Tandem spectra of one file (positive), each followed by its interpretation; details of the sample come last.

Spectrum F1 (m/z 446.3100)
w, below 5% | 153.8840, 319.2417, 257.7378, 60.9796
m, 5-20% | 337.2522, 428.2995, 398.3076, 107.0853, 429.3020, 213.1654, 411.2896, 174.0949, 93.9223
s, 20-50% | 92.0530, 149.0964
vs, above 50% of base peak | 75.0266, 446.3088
Tentative composition C27H44NO2S+. RT 5.8 min.
Peak formulas, by exact mass: 446.3088: C27H44NO2S+ precursor; 428.2995: C27H42NOS+ loss of H2O; 337.2522: C24H33O+; 319.2417: C24H31+; 174.0949: C8H16NOS+; 149.0964: C10H13O+; 107.0853: C8H11+; 92.0530: C3H10NS+; 75.0266: C3H7S+
Candidates for C27H45NO3S [M+H-H2O]+, with the chance of each: CSCCNC(=O)CCC(C)C1CCC2C3C(=O)CC4CC(O)CCC4(C)C3CCC12C (in silico) (0.14); other (0.86)

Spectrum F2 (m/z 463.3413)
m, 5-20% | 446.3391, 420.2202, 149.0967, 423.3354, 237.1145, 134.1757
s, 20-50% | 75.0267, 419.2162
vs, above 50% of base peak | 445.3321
Neutral losses: H2O to 445.3321. By mass alone: 149.0967 C10H13O+. RT 5.8 min.

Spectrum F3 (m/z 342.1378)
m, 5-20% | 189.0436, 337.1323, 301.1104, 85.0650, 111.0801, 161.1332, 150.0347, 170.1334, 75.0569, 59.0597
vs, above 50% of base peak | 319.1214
By mass alone: 161.1332 C12H17+, 85.0650 C5H9O+. RT 5.9 min.

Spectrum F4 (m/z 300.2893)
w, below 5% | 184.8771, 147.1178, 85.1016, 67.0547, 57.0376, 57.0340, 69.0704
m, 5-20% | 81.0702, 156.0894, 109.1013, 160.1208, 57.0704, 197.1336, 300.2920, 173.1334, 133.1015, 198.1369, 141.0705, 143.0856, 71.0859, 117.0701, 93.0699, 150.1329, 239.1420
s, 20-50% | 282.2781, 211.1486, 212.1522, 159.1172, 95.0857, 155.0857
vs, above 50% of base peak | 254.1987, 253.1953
The ion is C18H38NO2+. Some main peaks are unassigned, so the spectrum may be mixed. RT 5.9 min.

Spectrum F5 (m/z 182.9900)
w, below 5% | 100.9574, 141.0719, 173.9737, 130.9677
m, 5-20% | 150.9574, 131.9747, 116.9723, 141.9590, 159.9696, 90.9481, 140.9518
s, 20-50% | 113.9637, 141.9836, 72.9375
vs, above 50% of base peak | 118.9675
Likely inorganic or metal-containing ion. RT 5.9 min.

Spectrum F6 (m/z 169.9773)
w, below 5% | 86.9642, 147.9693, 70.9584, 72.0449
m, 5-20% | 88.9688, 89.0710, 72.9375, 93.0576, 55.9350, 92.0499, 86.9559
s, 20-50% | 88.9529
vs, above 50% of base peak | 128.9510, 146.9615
Likely inorganic or metal-containing ion. RT 5.9 min.

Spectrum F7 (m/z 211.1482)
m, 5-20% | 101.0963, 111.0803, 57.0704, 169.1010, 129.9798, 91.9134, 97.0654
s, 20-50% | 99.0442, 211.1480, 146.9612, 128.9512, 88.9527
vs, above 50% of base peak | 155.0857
The ion is C16H19+. This scan alone may not settle the call. RT 5.9 min.

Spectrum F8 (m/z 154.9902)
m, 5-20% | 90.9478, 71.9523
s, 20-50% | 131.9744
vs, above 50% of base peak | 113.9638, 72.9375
Likely inorganic or metal-containing ion. RT 5.9 min.

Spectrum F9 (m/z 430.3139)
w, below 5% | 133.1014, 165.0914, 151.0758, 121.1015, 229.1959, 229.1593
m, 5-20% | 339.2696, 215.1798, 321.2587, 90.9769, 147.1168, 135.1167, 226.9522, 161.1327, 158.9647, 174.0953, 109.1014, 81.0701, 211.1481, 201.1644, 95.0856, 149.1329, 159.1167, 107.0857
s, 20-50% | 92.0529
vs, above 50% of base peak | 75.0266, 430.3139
Ion C27H44NOS+, likely [M+H-2H2O]+ of C27H47NO3S; structure open. This scan alone may not settle the call. RT 5.9 min.
Peak formulas, by exact mass: 430.3139: C27H44NOS+ precursor; 339.2696: C24H35O+ loss of C3H9NS; 321.2587: C24H33+; 215.1798: C16H23+; 211.1481: C16H19+; 201.1644: C15H21+; 174.0953: C8H16NOS+; 161.1327: C12H17+; 159.1167: C12H15+; 149.1329: C11H17+; 147.1168: C11H15+; 135.1167: C10H15+; 109.1014: C8H13+; 107.0857: C8H11+; 95.0856: C7H11+; 92.0529: C3H10NS+; 81.0701: C6H9+; 75.0266: C3H7S+
Candidates for C27H47NO3S [M+H-2H2O]+, with the chance of each: CSCCNC(=O)CCC(C)C1CCC2C3C(O)CC4CC(O)CCC4(C)C3CCC12C (0.17); CSCCNC(=O)CCC(C)C1CCC2C3CC(O)C4CC(O)CCC4(C)C3CCC12C (in silico) (0.08); CSCCNC(=O)CCC(C)C1CCC2C3CCC4CC(O)CCC4(C)C3CC(O)C12C (0.03); other (0.72)

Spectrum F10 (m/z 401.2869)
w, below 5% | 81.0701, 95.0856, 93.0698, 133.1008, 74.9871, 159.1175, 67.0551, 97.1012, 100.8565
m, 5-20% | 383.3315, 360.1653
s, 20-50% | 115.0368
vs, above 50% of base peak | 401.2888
Ion C20H42NaO6+, likely [M+Na]+ of C20H42O6; structure open. This scan alone may not settle the call. RT 6.0 min.
Peak formulas, by exact mass: 401.2888: C20H42NaO6+ precursor; 159.1175: C12H15+; 133.1008: C10H13+; 115.0368: C3H8NaO3+; 97.1012: C7H13+; 95.0856: C7H11+; 93.0698: C7H9+; 81.0701: C6H9+; 67.0551: C5H7+

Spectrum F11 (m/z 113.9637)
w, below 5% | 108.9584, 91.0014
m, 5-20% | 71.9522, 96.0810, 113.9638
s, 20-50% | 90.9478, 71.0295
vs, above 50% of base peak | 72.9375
Probably not a sample metabolite as such: iron adduct ion, FeC2H4NO+. RT 6.1 min.

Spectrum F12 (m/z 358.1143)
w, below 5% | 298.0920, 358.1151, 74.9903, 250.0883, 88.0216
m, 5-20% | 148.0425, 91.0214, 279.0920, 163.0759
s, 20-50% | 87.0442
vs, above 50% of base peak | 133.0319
Ranked ion formulas (unconfirmed): C16H24NO4S2+ (82% of fragment height). By mass alone: 87.0442 C4H7O2+. RT 6.1 min.

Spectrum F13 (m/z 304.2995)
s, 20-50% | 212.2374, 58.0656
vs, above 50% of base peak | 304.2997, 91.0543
Likely Benzododecinium, CCCCCCCCCCCC[N+](C)(C)Cc1ccccc1 or a close isomer (C21H38N, [M]+). Class: Benzene and substituted derivatives. RT 6.1 min.
Peak formulas, by exact mass: 304.2997: C21H38N+ precursor; 212.2374: C14H30N+ loss of C7H8; 91.0543: C7H7+; 58.0656: C3H8N+
Candidates for C21H38N [M]+, with the chance of each: Benzododecinium, CCCCCCCCCCCC[N+](C)(C)Cc1ccccc1 (0.82); other (0.18)

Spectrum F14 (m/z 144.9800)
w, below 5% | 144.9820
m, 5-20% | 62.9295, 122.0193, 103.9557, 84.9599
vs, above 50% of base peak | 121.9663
Likely inorganic or metal-containing ion. RT 6.1 min.

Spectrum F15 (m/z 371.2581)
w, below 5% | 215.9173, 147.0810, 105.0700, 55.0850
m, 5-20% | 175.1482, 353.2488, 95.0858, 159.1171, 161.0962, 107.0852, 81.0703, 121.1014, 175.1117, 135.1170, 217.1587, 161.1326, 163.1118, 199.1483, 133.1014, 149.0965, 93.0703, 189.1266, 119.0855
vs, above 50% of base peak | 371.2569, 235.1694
[M+H]+ of C24H34O3, probably 3-oxochola-4,6-dien-24-oate, CC(CCC(=O)O)C1CCC2C3C=CC4=CC(=O)CCC4(C)C3CCC12C. RT 6.2 min.
Peak formulas, by exact mass: 371.2569: C24H35O3+ precursor; 353.2488: C24H33O2+ loss of H2O; 235.1694: C15H23O2+; 217.1587: C15H21O+; 199.1483: C15H19+; 175.1482: C13H19+; 175.1117: C12H15O+; 163.1118: C11H15O+; 161.1326: C12H17+; 161.0962: C11H13O+; 159.1171: C12H15+; 149.0965: C10H13O+; 147.0810: C10H11O+; 135.1170: C10H15+; 133.1014: C10H13+; 121.1014: C9H13+; 119.0855: C9H11+; 107.0852: C8H11+; 105.0700: C8H9+; 95.0858: C7H11+; 93.0703: C7H9+; 81.0703: C6H9+
Candidates for C24H34O3 [M+H]+, with the chance of each: 3-oxochola-4,6-dien-24-oate, CC(CCC(=O)O)C1CCC2C3C=CC4=CC(=O)CCC4(C)C3CCC12C (0.85); other (0.15)

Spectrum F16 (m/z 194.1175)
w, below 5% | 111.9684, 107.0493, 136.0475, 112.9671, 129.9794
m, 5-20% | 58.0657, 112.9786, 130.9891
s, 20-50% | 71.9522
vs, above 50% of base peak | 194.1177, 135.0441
Ion C11H16NO2+, likely [M]+ of C11H16NO2; structure open. RT 6.2 min.
Peak formulas, by exact mass: 194.1177: C11H16NO2+ precursor; 135.0441: C8H7O2+ loss of C3H9N; 107.0493: C7H7O+ loss of C4H9NO; 58.0657: C3H8N+
Candidates for C11H16NO2 [M]+, with the chance of each: (4-carboxyphenyl)methyl-trimethylazanium, C[N+](C)(C)Cc1ccc(C(=O)O)cc1 (0.48); (3-carboxyphenyl)methyl-trimethylazanium, C[N+](C)(C)Cc1cccc(C(=O)O)c1 (0.03); other (0.49)

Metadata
Sample origin: Rattus norvegicus
MS platform: Q Exactive
Preparation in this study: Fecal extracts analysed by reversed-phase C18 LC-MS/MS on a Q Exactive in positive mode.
Material: feces
Treatment: prebiotic diet
Setting: normal light-dark cycle
Data set: ONR Primary - Rat - fecal
